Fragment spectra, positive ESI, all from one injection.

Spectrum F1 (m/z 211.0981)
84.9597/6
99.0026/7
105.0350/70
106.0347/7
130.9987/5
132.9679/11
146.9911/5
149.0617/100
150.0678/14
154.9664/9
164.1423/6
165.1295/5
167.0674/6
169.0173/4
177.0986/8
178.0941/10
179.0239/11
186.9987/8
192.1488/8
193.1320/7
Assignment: Ion formula C11H15O4+; adduct and structure open. A better scan would help confirm this. Some main peaks are unassigned, so the spectrum may be mixed. Retention 259 s.

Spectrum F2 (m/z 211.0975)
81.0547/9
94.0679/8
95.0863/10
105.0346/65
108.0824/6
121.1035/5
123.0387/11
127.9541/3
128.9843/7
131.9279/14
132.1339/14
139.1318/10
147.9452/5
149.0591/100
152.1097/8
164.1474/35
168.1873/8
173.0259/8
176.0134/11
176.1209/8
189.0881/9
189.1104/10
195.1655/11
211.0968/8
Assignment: Ion formula probably C11H15O4+. Retention 260 s.

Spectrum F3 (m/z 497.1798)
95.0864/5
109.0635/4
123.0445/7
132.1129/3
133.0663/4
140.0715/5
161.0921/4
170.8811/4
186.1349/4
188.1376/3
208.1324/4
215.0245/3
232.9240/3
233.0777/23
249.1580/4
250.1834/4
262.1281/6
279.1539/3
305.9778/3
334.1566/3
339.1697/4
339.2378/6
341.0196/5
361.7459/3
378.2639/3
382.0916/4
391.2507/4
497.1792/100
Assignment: Ion formula probably C25H30NaO9+. A better scan would help confirm this. Retention 260 s.

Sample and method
Sample origin: Homo sapiens
Mass spectrometer: maXis
Treatment: antibiotic use within <1 week
Material: stool
Clinical group: vaginal birth
Extract: 90% EtOH
Data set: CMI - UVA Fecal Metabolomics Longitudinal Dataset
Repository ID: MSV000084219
